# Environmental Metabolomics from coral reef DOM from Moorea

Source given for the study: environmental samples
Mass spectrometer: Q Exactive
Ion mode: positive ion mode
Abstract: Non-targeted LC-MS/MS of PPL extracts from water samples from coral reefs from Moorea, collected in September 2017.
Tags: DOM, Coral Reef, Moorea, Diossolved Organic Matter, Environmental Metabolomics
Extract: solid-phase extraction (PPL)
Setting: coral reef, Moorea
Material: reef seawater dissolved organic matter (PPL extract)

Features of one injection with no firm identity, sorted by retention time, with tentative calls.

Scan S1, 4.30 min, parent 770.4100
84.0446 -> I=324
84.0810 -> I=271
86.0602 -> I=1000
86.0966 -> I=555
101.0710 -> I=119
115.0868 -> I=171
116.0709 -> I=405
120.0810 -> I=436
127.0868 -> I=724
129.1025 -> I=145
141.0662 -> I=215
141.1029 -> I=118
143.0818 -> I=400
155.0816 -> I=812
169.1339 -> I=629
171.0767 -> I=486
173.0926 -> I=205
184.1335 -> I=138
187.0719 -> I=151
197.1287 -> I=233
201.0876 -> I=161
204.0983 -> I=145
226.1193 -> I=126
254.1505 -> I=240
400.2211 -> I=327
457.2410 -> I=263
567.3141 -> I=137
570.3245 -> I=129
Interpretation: Fragments with one fitting formula: 173.0926 C7H13N2O3+, 171.0767 C7H11N2O3+, 169.1339 C9H17N2O+, 155.0816 C7H11N2O2+, 143.0818 C6H11N2O2+, 141.1029 C7H13N2O+, 141.0662 C6H9N2O2+, 129.1025 C6H13N2O+, 127.0868 C6H11N2O+, 120.0810 C8H10N+, 116.0709 C5H10NO2+, 115.0868 C5H11N2O+, 101.0710 C4H9N2O+, 86.0966 C5H12N+, 86.0602 C4H8NO+, 84.0810 C5H10N+, 84.0446 C4H6NO+. Commonly read as 120.0810 (phenylalanine immonium), 86.0966 (leucine or isoleucine immonium), 84.0810 (lysine or pipecolate immonium), though other structures fit.

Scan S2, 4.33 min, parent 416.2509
87.0442 -> I=25
89.0599 -> I=307 "C4H9O2+"
103.0393 -> I=12
117.0548 -> I=1000 "C5H9O3+"
131.0708 -> I=14
133.0861 -> I=235 "C6H13O3+"
161.0812 -> I=113 "C7H13O4+"
177.1124 -> I=72 "C8H17O4+"
249.1336 -> I=15
335.1127 -> I=11
363.1450 -> I=14
381.1172 -> I=11
399.2227 -> I=76 "C17H35O10+ (NH3 lost)"
Interpretation: [M+NH4]+ of C17H34O10; a weak lead is COC(=O)COCCOCCOCCOCCOCCOCCOCCO or something close to it. Class: Carboxylic acids and derivatives.
Chance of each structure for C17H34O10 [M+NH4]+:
COC(=O)COCCOCCOCCOCCOCCOCCOCCO (38%)
something else (62%)

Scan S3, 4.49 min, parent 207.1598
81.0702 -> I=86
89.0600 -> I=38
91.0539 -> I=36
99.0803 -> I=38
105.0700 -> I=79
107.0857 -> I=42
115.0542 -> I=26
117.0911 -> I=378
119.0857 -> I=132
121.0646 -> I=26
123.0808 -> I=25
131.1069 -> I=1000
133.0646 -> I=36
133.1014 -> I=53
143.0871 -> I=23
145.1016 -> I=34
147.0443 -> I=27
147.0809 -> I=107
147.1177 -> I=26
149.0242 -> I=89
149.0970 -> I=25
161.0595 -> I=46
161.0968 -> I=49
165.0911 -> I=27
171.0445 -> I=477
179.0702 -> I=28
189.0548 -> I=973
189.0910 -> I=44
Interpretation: C10H23O4+; most likely C10H22O4 as [M+H]+. No structure assigned.

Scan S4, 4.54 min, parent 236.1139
113.0598 -> I=10
117.0548 -> I=39
127.0393 -> I=46 "C6H7O3+"
130.0653 -> I=60
131.0704 -> I=29
148.0758 -> I=29
158.0603 -> I=36
159.0654 -> I=1000 "C7H11O4+ (C2H7NO2 lost)"
176.0709 -> I=141
187.0606 -> I=30
190.0863 -> I=36
204.0659 -> I=15
204.1029 -> I=26
204.1388 -> I=15
218.0814 -> I=68
218.1169 -> I=12
222.1131 -> I=17
Interpretation: [M+NH4]+ of C9H14O6, probably triacetin, CC(=O)OCC(COC(C)=O)OC(C)=O.
Chance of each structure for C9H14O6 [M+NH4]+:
triacetin, CC(=O)OCC(COC(C)=O)OC(C)=O (70%)
[2-acetyloxy-2-(2-oxopropoxy)ethyl] acetate, CC(=O)COC(COC(C)=O)OC(C)=O (6%)
1,1-diacetyloxypropan-2-yl acetate, CC(=O)OC(C)C(OC(C)=O)OC(C)=O (4%)
2,2-diacetyloxypropyl acetate, CC(=O)OCC(C)(OC(C)=O)OC(C)=O (3%)
something else (17%)

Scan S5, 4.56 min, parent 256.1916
75.0444 -> I=236 "C3H7O2+"
83.0856 -> I=25
85.0286 -> I=10
103.0390 -> I=15
108.0445 -> I=55 "C6H6NO+"
110.0603 -> I=10
117.0545 -> I=14
122.0601 -> I=39 "C7H8NO+"
124.1124 -> I=14
136.0757 -> I=22
140.1435 -> I=145 "C9H18N+"
150.0549 -> I=50
154.0867 -> I=15
164.0707 -> I=43
182.0813 -> I=278
182.1548 -> I=9
192.0657 -> I=14
192.1384 -> I=74 "C12H18NO+ (C2H8O2 lost)"
196.0968 -> I=57
224.0922 -> I=73
224.1649 -> I=835 "C13H22NO2+ (CH4O lost)"
238.1073 -> I=11
239.1269 -> I=9
256.1907 -> I=1000 "C14H26NO3+ (precursor)"
Interpretation: C14H26NO3+; most likely C14H25NO3 as [M+H]+. No structure assigned.

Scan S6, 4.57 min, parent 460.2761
81.0701 -> I=19
87.0442 -> I=69 "C4H7O2+"
89.0598 -> I=552 "C4H9O2+"
99.0805 -> I=90 "C6H11O+"
117.0547 -> I=1000 "C5H9O3+"
131.0707 -> I=18
133.0861 -> I=384 "C6H13O3+"
161.0811 -> I=105 "C7H13O4+"
177.1126 -> I=98 "C8H17O4+"
327.2017 -> I=19
443.2933 -> I=87
447.3481 -> I=20
Interpretation: [M+NH4]+ of C19H38O11, probably COC(=O)COCCOCCOCCOCCOCCOCCOCCOCCO.
Chance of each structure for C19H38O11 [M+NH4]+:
COC(=O)COCCOCCOCCOCCOCCOCCOCCOCCO (73%)
O=C(O)CCOCCOCCOCCOCCOCCOCCOCCOCCO (5%)
something else (22%)

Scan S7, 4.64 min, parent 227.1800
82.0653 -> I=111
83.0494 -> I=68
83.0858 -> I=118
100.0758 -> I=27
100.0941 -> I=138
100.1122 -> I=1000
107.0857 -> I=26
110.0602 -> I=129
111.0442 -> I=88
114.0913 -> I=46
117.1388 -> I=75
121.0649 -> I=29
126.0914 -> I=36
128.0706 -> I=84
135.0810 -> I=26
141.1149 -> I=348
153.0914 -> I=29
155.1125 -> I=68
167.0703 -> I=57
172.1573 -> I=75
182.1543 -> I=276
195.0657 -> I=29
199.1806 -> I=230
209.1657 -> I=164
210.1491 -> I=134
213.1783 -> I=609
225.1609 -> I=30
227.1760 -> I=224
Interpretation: Fragments with one fitting formula: 83.0858 C6H11+.

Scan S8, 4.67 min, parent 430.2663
87.0442 -> I=488 "C4H7O2+"
89.0598 -> I=344 "C4H9O2+"
99.0442 -> I=1000 "C5H7O2+"
117.0546 -> I=118 "C5H9O3+"
131.0705 -> I=263 "C6H11O3+"
133.0860 -> I=212 "C6H13O3+"
161.0810 -> I=53 "C7H13O4+"
175.0973 -> I=60 "C8H15O4+"
177.1128 -> I=46 "C8H17O4+"
205.1071 -> I=23
243.1024 -> I=14
271.0970 -> I=14
289.1087 -> I=22
299.1283 -> I=13
303.1239 -> I=27
317.1038 -> I=14
331.1181 -> I=13
331.1542 -> I=23
335.1115 -> I=15
349.1269 -> I=41
367.1367 -> I=15
377.1217 -> I=32
377.1618 -> I=31
381.2129 -> I=28
395.1314 -> I=44
395.1758 -> I=13
413.1433 -> I=13
413.2368 -> I=66
Interpretation: [M+NH4]+ of C18H36O10; a weak lead is COC(=O)CCOCCOCCOCCOCCOCCOCCOCCO or something close to it.
Chance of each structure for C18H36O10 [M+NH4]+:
COC(=O)CCOCCOCCOCCOCCOCCOCCOCCO (27%)
something else (73%)

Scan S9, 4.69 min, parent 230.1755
84.0809 -> I=26
95.0855 -> I=17
112.1121 -> I=302 "C7H14N+"
130.1227 -> I=346 "C7H16NO+"
174.1125 -> I=1000 "C8H16NO3+ (C4H8 lost)"
230.1752 -> I=335 "C12H24NO3+ (precursor)"
Interpretation: [M+H]+ of C12H23NO3, probably Icaridin, CCC(C)OC(=O)N1CCCCC1CCO. Class: Piperidines.
Chance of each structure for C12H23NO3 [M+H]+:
Icaridin, CCC(C)OC(=O)N1CCCCC1CCO (81%)
something else (19%)

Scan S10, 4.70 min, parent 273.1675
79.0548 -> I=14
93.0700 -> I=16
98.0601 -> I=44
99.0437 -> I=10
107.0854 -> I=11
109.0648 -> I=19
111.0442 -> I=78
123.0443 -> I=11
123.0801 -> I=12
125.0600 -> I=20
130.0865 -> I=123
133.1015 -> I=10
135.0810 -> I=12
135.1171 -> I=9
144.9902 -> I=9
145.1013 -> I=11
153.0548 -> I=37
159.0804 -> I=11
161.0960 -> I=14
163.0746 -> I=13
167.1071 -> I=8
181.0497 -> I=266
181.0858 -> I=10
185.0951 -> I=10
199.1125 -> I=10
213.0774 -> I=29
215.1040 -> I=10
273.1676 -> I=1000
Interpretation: Composition C12H26NaO5+; not identified further. Another ion of the same compound would help confirm this.

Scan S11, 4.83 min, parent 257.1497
83.0857 -> I=28
84.0446 -> I=552 "C4H6NO+"
86.0966 -> I=1000 "C5H12N+"
95.0857 -> I=11
107.0857 -> I=12
109.1011 -> I=12
113.0713 -> I=20
119.0858 -> I=14
121.1015 -> I=12
129.0660 -> I=94 "C5H9N2O2+"
133.1013 -> I=17
135.1171 -> I=16
137.0961 -> I=12
141.0660 -> I=87 "C6H9N2O2+"
146.1177 -> I=658 "C7H16NO2+"
152.1075 -> I=16
163.0733 -> I=19
163.1122 -> I=12
175.1485 -> I=15
179.0706 -> I=16
193.1590 -> I=51
197.1288 -> I=828 "C10H17N2O2+ (C2H4O2 lost)"
221.1540 -> I=36
225.1242 -> I=74 "C11H17N2O3+ (CH4O lost)"
239.1645 -> I=22
257.1503 -> I=89 "C12H21N2O4+ (precursor)"
Interpretation: C12H21N2O4+; most likely C12H20N2O4 as [M+H]+. No structure assigned.
Chance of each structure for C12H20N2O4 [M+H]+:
Pyroglutamylleucine methyl ester, COC(=O)C(CC(C)C)NC(=O)C1CCC(=O)N1 (18%)
something else (82%)

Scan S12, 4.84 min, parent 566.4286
84.0447 -> I=9
85.0287 -> I=7
86.0602 -> I=22 "C4H8NO+"
86.0965 -> I=26 "C5H12N+"
96.0808 -> I=83 "C6H10N+"
97.0648 -> I=7
113.1079 -> I=44 "C6H13N2+"
114.0916 -> I=334 "C6H12NO+"
120.0808 -> I=20 "C8H10N+"
155.0818 -> I=7
168.8714 -> I=7
171.0768 -> I=9
208.1815 -> I=25 "C12H22N3+"
209.1651 -> I=280 "C12H21N2O+"
226.1916 -> I=108 "C12H24N3O+"
227.1762 -> I=39 "C12H23N2O2+"
228.1597 -> I=132 "C12H22NO3+"
321.2661 -> I=31 "C18H33N4O+"
322.2110 -> I=8
322.2491 -> I=226 "C18H32N3O2+"
339.2761 -> I=60 "C18H35N4O2+"
340.2613 -> I=13
341.2444 -> I=39 "C18H33N2O4+"
435.3333 -> I=167 "C24H43N4O3+"
452.3633 -> I=10
453.3455 -> I=44
548.4179 -> I=428 "C30H54N5O4+ (H2O lost)"
566.4286 -> I=1000 "C30H56N5O5+ (precursor)"
Interpretation: [M+H]+ of C30H55N5O5; best candidate, uncertain: O=C1CCCCCNC(=O)CCCCCNC(=O)CCCCCNC(=O)CCCCCNC(=O)CCCCCN1.
Chance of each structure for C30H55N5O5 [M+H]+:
O=C1CCCCCNC(=O)CCCCCNC(=O)CCCCCNC(=O)CCCCCNC(=O)CCCCCN1 (58%)
something else (42%)

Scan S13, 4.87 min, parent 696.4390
84.0448 -> I=39
84.0809 -> I=23
86.0602 -> I=104
86.0966 -> I=79
87.0443 -> I=143 "C4H7O2+"
89.0599 -> I=1000 "C4H9O2+"
107.0707 -> I=20
110.0715 -> I=12
116.0707 -> I=35
117.0910 -> I=24
120.0809 -> I=58
127.0868 -> I=36
129.1024 -> I=13
131.0704 -> I=54 "C6H11O3+"
133.0861 -> I=612 "C6H13O3+"
143.0817 -> I=31
155.0816 -> I=40
171.0766 -> I=44
175.0969 -> I=28
177.1125 -> I=158 "C8H17O4+"
221.1386 -> I=22
283.1741 -> I=11
447.3470 -> I=22
679.4067 -> I=25
Interpretation: [M+NH4]+ of C30H62O16, probably HO-PEG15-OH, OCCOCCOCCOCCOCCOCCOCCOCCOCCOCCOCCOCCOCCOCCOCCO.
Chance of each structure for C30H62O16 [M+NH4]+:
HO-PEG15-OH, OCCOCCOCCOCCOCCOCCOCCOCCOCCOCCOCCOCCOCCOCCOCCO (87%)
something else (13%)

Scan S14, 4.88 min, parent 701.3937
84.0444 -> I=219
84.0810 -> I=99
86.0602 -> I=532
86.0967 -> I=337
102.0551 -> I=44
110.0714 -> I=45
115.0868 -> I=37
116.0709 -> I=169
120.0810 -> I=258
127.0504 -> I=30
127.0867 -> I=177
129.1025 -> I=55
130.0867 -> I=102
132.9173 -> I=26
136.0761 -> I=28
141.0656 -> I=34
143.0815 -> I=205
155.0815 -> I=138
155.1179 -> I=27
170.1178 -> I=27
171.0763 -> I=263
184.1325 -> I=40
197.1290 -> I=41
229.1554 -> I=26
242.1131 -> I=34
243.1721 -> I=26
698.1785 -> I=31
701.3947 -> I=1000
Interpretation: Fragments with one fitting formula: 171.0763 C7H11N2O3+, 170.1178 C9H16NO2+, 155.1179 C8H15N2O+, 155.0815 C7H11N2O2+, 143.0815 C6H11N2O2+, 141.0656 C6H9N2O2+, 136.0761 C8H10NO+, 130.0867 C6H12NO2+, 129.1025 C6H13N2O+, 127.0867 C6H11N2O+, 127.0504 C5H7N2O2+, 120.0810 C8H10N+, 116.0709 C5H10NO2+, 115.0868 C5H11N2O+, 110.0714 C5H8N3+, 102.0551 C4H8NO2+, 86.0967 C5H12N+, 86.0602 C4H8NO+, 84.0810 C5H10N+, 84.0444 C4H6NO+. Commonly read as 120.0810 (phenylalanine immonium), 86.0967 (leucine or isoleucine immonium), 84.0810 (lysine or pipecolate immonium), though other structures fit.

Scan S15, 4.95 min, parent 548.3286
81.0508 -> I=14
81.9498 -> I=17
86.0602 -> I=15
86.0967 -> I=54
87.0441 -> I=72 "C4H7O2+"
89.0599 -> I=463 "C4H9O2+"
98.9031 -> I=13
117.0548 -> I=1000 "C5H9O3+"
120.0811 -> I=16
131.0701 -> I=14
133.0861 -> I=316 "C6H13O3+"
138.1470 -> I=15
161.0809 -> I=99 "C7H13O4+"
177.1119 -> I=56 "C8H17O4+"
187.8600 -> I=13
326.7432 -> I=15
371.3033 -> I=16
Interpretation: [M+NH4]+ of C23H46O13, probably COC(=O)COCCOCCOCCOCCOCCOCCOCCOCCOCCOCCO.
Chance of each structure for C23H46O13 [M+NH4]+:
COC(=O)COCCOCCOCCOCCOCCOCCOCCOCCOCCOCCO (73%)
O=C(O)CCOCCOCCOCCOCCOCCOCCOCCOCCOCCOCCO (4%)
something else (23%)

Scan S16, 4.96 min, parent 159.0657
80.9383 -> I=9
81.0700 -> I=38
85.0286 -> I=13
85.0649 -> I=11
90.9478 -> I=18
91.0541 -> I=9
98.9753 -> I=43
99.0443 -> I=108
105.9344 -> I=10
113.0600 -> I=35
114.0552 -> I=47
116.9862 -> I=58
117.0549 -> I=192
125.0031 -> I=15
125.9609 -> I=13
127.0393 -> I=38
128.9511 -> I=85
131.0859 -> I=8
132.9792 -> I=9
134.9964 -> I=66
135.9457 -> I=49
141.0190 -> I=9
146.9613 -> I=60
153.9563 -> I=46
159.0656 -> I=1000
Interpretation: Best ion formula, uncertain: C7H11O4+. Possibly formed in the source.

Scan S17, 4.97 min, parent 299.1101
95.0856 -> I=19 "C7H11+"
107.0853 -> I=14 "C8H11+"
119.0855 -> I=17 "C9H11+"
127.0371 -> I=34 "C4H8NaO3+"
133.1011 -> I=13 "C10H13+"
147.0804 -> I=15 "C10H11O+"
151.0758 -> I=19 "C9H11O2+"
161.0604 -> I=18 "C10H9O2+"
165.0909 -> I=17 "C10H13O2+"
175.0759 -> I=17 "C11H11O2+"
175.1119 -> I=16
179.0709 -> I=16 "C10H11O3+"
193.0496 -> I=13 "C10H9O4+"
193.0864 -> I=36 "C11H13O3+"
195.0632 -> I=207 "C8H12NaO4+"
203.1068 -> I=17
207.0657 -> I=39 "C11H11O4+ (CH9NaO3 lost)"
213.0737 -> I=303 "C8H14NaO5+ (C4H6O2 lost)"
221.0805 -> I=32 "C12H13O4+ (H7NaO3 lost)"
221.1179 -> I=31
231.1022 -> I=18
235.0970 -> I=31
235.1334 -> I=33
239.0910 -> I=14 "C12H15O5+ (H5NaO2 lost)"
257.0560 -> I=38
263.1277 -> I=17
281.1358 -> I=14
299.1100 -> I=1000 "C12H20NaO7+ (precursor)"
Interpretation: Best ion formula, uncertain: C12H20NaO7+.

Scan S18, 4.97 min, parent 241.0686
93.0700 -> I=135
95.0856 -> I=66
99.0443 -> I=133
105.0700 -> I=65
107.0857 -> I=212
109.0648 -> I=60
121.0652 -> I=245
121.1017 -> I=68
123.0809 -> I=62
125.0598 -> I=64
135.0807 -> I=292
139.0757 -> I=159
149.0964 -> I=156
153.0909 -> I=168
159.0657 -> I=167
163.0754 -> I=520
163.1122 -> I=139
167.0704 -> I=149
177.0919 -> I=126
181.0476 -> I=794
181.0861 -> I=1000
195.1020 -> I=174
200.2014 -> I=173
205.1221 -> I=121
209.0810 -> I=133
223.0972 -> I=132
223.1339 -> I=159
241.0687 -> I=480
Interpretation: Composition C9H14NaO6+; not identified further. Some main peaks are unassigned, so the spectrum may be mixed.

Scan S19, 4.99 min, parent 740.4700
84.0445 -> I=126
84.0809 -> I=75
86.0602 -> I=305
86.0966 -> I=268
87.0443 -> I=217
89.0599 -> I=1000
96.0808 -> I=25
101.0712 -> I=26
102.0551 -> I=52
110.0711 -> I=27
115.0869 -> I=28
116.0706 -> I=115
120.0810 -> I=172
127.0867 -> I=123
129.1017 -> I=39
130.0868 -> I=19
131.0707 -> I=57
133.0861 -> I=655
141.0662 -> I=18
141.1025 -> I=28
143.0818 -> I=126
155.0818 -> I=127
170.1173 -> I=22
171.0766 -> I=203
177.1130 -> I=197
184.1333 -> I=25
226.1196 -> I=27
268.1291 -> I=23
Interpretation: Formula candidates: C38H66N3O11+, score 0.70. If C38H66N3O11+: peaks explained: 171.0766 C7H11N2O3+, 155.0818 C7H11N2O2+, 143.0818 C6H11N2O2+, 131.0707 C6H11O3+, 127.0867 C6H11N2O+, 120.0810 C8H10N+, 116.0706 C5H10NO2+, 102.0551 C4H8NO2+, 87.0443 C4H7O2+, 86.0966 C5H12N+, 86.0602 C4H8NO+, 84.0809 C5H10N+, 84.0445 C4H6NO+.
